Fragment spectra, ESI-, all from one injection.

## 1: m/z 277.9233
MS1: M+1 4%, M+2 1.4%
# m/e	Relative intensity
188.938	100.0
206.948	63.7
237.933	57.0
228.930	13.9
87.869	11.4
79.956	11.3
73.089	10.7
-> Reads as inorganic or metal-containing ion. Estimated probability 0.80. It comes off at 27 s. Collision energy 35.

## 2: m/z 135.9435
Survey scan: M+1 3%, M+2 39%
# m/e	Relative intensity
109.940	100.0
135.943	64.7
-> Reads as inorganic or metal-containing ion. Estimated probability 0.65. It comes off at 27 s. Collision energy 35.

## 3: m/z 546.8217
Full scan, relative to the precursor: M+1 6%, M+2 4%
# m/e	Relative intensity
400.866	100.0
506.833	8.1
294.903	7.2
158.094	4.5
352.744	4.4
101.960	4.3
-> Reads as inorganic or metal-containing ion. Estimated probability 0.80. It comes off at 27 s. Collision energy 35.

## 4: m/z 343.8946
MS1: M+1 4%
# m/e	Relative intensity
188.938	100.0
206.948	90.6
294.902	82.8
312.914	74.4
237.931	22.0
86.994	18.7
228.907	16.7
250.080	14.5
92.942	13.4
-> Reads as inorganic or metal-containing ion. Estimated probability 0.80. It comes off at 40 s. Collision energy 35.

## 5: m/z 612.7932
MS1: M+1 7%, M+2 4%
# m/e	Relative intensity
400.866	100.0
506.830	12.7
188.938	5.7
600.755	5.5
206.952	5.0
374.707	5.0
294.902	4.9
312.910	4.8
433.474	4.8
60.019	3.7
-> Reads as inorganic or metal-containing ion. Estimated probability 0.80. It comes off at 50 s. Collision energy 35.

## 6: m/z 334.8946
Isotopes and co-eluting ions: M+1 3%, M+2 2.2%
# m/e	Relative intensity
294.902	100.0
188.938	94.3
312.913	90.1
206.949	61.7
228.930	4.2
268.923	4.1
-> Reads as inorganic or metal-containing ion. Estimated probability 0.80. It comes off at 61 s. Collision energy 35.

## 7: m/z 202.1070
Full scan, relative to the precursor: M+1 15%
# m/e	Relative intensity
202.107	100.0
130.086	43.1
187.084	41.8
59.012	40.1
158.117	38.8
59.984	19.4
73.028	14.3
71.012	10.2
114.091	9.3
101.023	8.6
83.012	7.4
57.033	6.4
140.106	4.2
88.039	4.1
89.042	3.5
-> The ion is C9H16NO4-. A better scan would help confirm this. It comes off at 122 s. Collision energy 35.

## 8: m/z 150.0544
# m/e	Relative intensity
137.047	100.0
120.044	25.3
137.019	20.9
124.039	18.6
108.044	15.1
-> Formula: undetermined. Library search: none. The spectrum may be mixed. It comes off at 125 s. Collision energy 35.

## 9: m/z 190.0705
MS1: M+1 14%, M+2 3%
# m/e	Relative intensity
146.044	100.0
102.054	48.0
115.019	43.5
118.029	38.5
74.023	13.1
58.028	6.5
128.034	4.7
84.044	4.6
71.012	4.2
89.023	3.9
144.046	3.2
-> Best ion formula, uncertain: C7H12NO5-. It comes off at 189 s. Collision energy 35.

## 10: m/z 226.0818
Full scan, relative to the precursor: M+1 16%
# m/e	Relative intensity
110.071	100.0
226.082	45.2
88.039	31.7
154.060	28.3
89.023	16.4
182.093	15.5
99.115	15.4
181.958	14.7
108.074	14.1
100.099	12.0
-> C9H12N3O4-; most likely C9H13N3O4 as [M-H]-. No structure assigned. It comes off at 189 s. Collision energy 35.

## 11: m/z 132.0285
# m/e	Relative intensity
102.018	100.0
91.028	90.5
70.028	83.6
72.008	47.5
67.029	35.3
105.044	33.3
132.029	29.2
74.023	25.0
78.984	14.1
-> Losses from the precursor: CH2O to 102.018, C2H4O2 to 72.008. Formula: undetermined. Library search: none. The spectrum may be mixed. It comes off at 299 s. Collision energy 35.

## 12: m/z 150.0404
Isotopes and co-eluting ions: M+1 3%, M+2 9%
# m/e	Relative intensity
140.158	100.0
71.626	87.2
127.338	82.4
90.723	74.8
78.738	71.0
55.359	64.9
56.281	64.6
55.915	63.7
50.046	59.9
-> Best ion formula, uncertain: C4H8NO5-. Some main peaks are unassigned, so the spectrum may be mixed. It comes off at 322 s. Collision energy 35.

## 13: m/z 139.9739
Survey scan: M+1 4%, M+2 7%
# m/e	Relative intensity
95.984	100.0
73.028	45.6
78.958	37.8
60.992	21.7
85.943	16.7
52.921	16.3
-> Losses from the precursor: CO2 to 95.984, 3 H2O to 85.943. Formula: undetermined. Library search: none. It comes off at 361 s. Collision energy 35.

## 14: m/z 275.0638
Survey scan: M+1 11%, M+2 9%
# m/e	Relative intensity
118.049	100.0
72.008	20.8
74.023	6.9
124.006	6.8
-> Formula candidates: C9H15N4O2S2- (score 0.10, explains 81%). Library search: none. It comes off at 375 s. Collision energy 35.

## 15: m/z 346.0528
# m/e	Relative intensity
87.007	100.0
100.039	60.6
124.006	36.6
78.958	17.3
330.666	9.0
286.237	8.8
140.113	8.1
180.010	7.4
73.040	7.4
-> Likely adenosine 5'-monophosphate, Nc1ncnc2c1ncn2C1OC(COP(=O)(O)O)C(O)C1O (C10H14N5O7P, [M-H]-). Likely class: Purine nucleotides. A better scan would help confirm this. Estimated probability 0.77. It comes off at 378 s. Collision energy 35.
Assigned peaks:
  73.040 = C2H5N2O-
Candidates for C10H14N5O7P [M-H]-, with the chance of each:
  adenosine 5'-monophosphate, Nc1ncnc2c1ncn2C1OC(COP(=O)(O)O)C(O)C1O 0.77
  other 0.23

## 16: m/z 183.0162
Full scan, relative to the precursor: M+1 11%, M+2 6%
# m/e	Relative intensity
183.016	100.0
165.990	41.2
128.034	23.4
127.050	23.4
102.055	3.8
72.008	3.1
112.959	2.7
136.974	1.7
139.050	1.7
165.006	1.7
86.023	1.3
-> Best ion formula, uncertain: C5H3N4O4-. It comes off at 415 s. Collision energy 35.

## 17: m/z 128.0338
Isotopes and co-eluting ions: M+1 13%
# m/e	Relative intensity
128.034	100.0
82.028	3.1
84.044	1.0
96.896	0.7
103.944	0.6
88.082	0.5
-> Losses from the precursor: CO2 to 84.044, CH2O2 to 82.028. Formula: undetermined. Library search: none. It comes off at 418 s. Collision energy 35.

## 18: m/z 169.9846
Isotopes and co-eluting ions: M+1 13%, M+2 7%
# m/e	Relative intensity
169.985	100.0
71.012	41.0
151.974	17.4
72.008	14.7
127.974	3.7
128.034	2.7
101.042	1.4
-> Losses from the precursor: H2O to 151.974, H3PO4 to 72.008. Formula: undetermined. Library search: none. It comes off at 440 s. Collision energy 35.

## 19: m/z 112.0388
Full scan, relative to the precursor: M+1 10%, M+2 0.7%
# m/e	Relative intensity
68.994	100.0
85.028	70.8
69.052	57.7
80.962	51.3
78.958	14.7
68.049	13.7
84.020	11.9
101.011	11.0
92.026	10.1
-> Losses from the precursor: HCN to 85.028, CO2 to 68.049. Formula: undetermined. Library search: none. It comes off at 449 s. Collision energy 35.

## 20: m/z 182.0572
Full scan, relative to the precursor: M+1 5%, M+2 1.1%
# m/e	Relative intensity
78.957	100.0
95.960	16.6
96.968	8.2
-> Reads as inorganic or metal-containing ion. Estimated probability 0.80. It comes off at 453 s. Collision energy 35.

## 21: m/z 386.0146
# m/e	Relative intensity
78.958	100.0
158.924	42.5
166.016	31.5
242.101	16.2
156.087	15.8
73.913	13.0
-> Best ion formula, uncertain: C9H14N3O10P2-. Some main peaks are unassigned, so the spectrum may be mixed. The spectrum may be mixed. It comes off at 541 s. Collision energy 35.

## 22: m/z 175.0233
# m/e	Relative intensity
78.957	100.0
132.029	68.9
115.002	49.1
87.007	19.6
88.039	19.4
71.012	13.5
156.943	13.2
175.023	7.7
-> Best ion formula, uncertain: C6H7O6-. The call may need more than this one scan. Some main peaks are unassigned, so the spectrum may be mixed. The spectrum may be mixed. It comes off at 545 s. Collision energy 35.

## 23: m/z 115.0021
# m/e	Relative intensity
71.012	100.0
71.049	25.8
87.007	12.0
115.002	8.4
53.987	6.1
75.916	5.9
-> Losses from the precursor: CO2 to 71.012. Formula: undetermined. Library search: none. The spectrum may be mixed. It comes off at 548 s. Collision energy 35.

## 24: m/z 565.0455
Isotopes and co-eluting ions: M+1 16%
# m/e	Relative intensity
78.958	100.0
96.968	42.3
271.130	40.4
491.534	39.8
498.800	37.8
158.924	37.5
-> [M-H]- of C15H24N2O17P2; a weak lead is Uridine diphosphate glucose, O=c1nc(O)ccn1C1OC(COP(=O)(O)OP(=O)(O)OC2OC(CO)C(O)C(O)C2O)C(O)C1O or something close to it. Some main peaks are unassigned, so the spectrum may be mixed. It comes off at 579 s. Collision energy 35.

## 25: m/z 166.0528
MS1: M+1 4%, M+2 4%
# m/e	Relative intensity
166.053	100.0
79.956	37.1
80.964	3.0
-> Best ion formula, uncertain: C7H9N3P-. Possibly formed in the source. It comes off at 600 s. Collision energy 35.

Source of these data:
Organism or sample type: Mus musculus
MS platform: Thermo Q Exactive Orbitrap
Preparation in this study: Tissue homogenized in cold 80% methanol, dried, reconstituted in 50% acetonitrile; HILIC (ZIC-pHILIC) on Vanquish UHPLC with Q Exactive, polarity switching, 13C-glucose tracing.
Sample metadata: material: placenta; genotype: wild type; method: HILIC, polarity switching, 13C-glucose tracing; chromatography: HILIC; SeQuant ZIC-HILIC (150 x 2.1mm,5um)
Study: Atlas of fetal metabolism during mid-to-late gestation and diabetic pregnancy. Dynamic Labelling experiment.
